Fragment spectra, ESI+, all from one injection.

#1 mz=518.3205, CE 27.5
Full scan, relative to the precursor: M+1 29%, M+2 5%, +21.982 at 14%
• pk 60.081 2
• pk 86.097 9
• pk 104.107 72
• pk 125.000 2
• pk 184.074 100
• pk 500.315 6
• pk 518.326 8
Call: Likely formula C26H48NO7P ([M+H]+, ion C26H49NO7P+). Class: Glycerophospholipids. Confidence 0.90. Retention 2.3 min.
Peak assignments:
- 86.097: C5H12N+
- 104.107: C5H14NO+
- 184.074: C5H15NO4P+
- 500.315: C26H47NO6P+ loss of H2O
- 518.326: C26H49NO7P+ precursor

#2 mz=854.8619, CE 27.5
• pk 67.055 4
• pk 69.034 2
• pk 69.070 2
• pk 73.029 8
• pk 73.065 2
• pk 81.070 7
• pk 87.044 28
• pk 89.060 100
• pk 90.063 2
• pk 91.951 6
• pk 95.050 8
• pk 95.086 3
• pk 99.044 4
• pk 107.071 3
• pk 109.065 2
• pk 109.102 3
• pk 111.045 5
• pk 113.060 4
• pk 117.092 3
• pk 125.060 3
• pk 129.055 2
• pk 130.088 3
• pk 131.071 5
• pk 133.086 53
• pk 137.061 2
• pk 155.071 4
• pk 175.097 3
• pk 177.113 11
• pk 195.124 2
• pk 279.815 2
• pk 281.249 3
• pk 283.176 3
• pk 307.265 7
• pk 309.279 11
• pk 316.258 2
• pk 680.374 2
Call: Low-mass fragments fit 89.060 C4H9O2+, 87.044 C4H7O2+, 81.070 C6H9+, 73.029 C3H5O2+. The spectrum may be mixed. Retention 2.3 min.

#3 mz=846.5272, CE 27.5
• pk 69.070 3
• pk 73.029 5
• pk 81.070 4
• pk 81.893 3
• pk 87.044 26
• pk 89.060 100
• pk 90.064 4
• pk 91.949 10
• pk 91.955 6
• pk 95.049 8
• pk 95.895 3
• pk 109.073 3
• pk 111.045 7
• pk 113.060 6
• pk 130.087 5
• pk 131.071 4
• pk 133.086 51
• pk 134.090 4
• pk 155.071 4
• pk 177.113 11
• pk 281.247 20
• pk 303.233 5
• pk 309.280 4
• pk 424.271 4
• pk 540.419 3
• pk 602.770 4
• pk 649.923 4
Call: Low-mass fragments fit 89.060 C4H9O2+, 87.044 C4H7O2+. The spectrum may be mixed. Retention 2.3 min.

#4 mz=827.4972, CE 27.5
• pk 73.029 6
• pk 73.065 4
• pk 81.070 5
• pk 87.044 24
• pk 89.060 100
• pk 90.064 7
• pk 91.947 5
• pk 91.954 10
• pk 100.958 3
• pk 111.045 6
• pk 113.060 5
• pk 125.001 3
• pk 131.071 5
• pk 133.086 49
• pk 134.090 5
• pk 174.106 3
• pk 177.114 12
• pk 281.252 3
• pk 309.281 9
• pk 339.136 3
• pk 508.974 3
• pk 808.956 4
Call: Low-mass fragments fit 89.060 C4H9O2+, 87.044 C4H7O2+, 73.029 C3H5O2+. Retention 2.3 min.

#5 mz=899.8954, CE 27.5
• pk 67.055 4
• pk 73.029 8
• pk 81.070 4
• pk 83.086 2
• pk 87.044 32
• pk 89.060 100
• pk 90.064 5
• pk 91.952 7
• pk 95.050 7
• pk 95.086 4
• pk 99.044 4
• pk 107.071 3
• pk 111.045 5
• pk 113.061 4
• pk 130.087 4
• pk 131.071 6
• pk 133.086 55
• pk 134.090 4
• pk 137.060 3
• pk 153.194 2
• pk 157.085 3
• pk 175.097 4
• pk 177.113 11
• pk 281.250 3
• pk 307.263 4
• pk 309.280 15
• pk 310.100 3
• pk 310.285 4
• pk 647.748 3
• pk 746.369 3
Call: Low-mass fragments fit 89.060 C4H9O2+, 87.044 C4H7O2+, 73.029 C3H5O2+. The spectrum may be mixed. Retention 2.3 min.

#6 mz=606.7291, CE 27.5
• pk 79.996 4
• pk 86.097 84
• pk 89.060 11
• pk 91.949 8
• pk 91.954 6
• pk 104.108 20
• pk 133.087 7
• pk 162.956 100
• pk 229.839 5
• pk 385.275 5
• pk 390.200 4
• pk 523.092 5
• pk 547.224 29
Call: Low-mass fragments fit 104.108 C5H14NO+, 89.060 C4H9O2+, 86.097 C5H12N+. The spectrum may be mixed. Retention 2.3 min.

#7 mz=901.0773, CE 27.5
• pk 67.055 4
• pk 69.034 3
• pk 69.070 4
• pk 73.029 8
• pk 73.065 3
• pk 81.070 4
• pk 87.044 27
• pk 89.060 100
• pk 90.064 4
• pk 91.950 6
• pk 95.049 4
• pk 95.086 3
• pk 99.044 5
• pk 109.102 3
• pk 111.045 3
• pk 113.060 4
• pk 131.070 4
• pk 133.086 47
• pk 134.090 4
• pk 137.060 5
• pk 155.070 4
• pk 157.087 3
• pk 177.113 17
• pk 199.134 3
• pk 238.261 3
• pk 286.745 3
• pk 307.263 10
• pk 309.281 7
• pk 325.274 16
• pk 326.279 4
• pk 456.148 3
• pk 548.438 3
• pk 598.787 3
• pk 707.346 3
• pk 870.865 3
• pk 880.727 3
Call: Low-mass fragments fit 89.060 C4H9O2+, 87.044 C4H7O2+, 73.029 C3H5O2+. Retention 2.3 min.

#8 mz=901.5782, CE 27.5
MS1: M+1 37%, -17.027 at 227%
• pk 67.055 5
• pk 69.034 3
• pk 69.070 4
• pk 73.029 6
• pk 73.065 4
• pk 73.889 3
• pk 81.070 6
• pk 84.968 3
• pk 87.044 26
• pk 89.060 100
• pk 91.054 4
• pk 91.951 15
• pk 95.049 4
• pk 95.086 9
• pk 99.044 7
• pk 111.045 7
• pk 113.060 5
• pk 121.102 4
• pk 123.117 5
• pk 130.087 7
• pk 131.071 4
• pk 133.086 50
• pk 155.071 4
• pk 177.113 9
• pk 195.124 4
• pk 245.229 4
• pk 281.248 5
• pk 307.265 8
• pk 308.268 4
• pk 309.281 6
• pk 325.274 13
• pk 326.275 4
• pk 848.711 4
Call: Low-mass fragments fit 95.086 C7H11+, 89.060 C4H9O2+, 87.044 C4H7O2+, 81.070 C6H9+, 73.029 C3H5O2+, 67.055 C5H7+. Retention 2.3 min.

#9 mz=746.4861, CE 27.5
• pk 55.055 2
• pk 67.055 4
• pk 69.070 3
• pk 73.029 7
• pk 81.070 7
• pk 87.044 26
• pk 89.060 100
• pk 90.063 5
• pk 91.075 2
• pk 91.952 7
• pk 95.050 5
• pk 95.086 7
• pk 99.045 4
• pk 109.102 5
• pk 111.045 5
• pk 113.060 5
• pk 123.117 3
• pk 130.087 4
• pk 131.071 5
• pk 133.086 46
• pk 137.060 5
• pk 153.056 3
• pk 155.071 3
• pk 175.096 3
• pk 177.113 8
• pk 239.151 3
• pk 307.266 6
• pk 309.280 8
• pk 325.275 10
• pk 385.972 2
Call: Low-mass fragments fit 109.102 C8H13+, 95.086 C7H11+, 89.060 C4H9O2+, 87.044 C4H7O2+, 81.070 C6H9+, 73.029 C3H5O2+. Candidate ion formulas, none certain: C42H68NO10+ 0.08. The spectrum may be mixed. Retention 2.3 min.

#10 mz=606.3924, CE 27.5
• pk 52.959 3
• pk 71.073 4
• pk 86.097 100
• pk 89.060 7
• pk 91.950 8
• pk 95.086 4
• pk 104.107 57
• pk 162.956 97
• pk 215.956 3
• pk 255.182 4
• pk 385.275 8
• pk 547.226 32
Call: Low-mass fragments fit 104.107 C5H14NO+, 89.060 C4H9O2+, 86.097 C5H12N+. The spectrum may be mixed. Retention 2.3 min.

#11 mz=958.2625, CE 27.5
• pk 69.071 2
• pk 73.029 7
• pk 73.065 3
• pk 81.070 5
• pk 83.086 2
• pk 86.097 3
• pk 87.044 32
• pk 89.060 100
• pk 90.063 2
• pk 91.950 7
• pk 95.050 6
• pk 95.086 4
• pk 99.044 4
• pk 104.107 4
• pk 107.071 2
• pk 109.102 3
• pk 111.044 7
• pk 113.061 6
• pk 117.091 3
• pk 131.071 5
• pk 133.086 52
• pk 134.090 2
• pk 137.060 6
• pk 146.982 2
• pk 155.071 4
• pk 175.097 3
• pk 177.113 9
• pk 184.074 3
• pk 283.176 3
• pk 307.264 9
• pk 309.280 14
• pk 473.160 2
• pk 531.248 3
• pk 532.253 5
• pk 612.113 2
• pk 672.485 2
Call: Low-mass fragments fit 89.060 C4H9O2+, 87.044 C4H7O2+, 73.029 C3H5O2+. The spectrum may be mixed. Retention 2.4 min.

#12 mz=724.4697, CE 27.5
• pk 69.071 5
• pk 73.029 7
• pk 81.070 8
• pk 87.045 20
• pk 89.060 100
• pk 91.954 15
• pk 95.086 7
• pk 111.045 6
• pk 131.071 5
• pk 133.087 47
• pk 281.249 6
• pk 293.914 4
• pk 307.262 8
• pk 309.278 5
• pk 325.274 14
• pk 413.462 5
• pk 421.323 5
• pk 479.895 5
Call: Ion formula probably C32H70NO16+. Confidence 0.59. The spectrum may be mixed. Retention 2.4 min.
Chance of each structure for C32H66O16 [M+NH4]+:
- OCCOCCOCCOCCOCCOCCOCCOCCCCOCCOCCOCCOCCOCCOCCOCCO (in silico): 11%
- CCOCCOCCOCCOCCOCCOCCOCCOCCOCCOCCOCCOCCOCCOCCOCCO: 4%
- something else: 85%
Peak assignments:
- 69.071: C5H9+
- 73.029: C3H5O2+
- 81.070: C6H9+
- 87.045: C4H7O2+
- 89.060: C4H9O2+
- 95.086: C7H11+
- 111.045: C6H7O2+
- 131.071: C6H11O3+
- 133.087: C6H13O3+
- 281.249: C18H33O2+
- 307.262: C20H35O2+
- 309.278: C20H37O2+
- 325.274: C20H37O3+

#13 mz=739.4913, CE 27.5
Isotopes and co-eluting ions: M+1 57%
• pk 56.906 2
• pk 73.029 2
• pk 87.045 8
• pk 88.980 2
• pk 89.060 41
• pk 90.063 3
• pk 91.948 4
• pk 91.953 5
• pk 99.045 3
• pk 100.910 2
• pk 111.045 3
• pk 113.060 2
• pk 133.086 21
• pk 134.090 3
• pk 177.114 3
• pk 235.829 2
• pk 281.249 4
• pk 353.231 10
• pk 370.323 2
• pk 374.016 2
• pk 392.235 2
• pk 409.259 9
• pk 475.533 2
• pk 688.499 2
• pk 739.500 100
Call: Low-mass fragments fit 89.060 C4H9O2+, 87.045 C4H7O2+. Retention 2.4 min.

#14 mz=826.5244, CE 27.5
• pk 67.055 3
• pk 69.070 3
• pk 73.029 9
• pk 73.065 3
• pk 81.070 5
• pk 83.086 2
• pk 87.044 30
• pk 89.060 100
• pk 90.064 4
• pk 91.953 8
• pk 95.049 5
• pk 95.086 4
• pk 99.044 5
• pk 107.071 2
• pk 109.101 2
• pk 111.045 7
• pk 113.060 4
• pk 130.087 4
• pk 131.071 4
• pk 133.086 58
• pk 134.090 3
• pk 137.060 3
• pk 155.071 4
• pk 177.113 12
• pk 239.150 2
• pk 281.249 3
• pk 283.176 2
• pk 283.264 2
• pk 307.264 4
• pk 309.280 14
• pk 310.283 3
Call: Low-mass fragments fit 89.060 C4H9O2+, 87.044 C4H7O2+, 81.070 C6H9+, 73.029 C3H5O2+. Retention 2.4 min.

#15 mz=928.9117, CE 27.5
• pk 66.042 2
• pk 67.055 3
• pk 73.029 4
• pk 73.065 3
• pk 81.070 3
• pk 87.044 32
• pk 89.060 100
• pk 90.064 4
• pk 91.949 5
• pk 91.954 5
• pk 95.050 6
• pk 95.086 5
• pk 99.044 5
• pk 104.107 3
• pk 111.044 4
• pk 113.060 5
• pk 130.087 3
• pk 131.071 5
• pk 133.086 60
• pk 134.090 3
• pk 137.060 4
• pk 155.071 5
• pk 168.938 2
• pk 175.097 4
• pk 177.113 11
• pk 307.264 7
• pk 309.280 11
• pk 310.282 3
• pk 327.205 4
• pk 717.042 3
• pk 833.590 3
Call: Low-mass fragments fit 89.060 C4H9O2+, 87.044 C4H7O2+. Retention 2.4 min.

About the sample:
Sample origin: Mus musculus
Acquired on: Thermo Q Exactive Orbitrap
Treatment: vehicle
Material: blood plasma
Medium: control diet
Run details: chromatography: Reversed phase; Thermo Acclaim C30 (150 x 2.1mm,3um); diet: ctrl; sample source: Plasma
Dataset: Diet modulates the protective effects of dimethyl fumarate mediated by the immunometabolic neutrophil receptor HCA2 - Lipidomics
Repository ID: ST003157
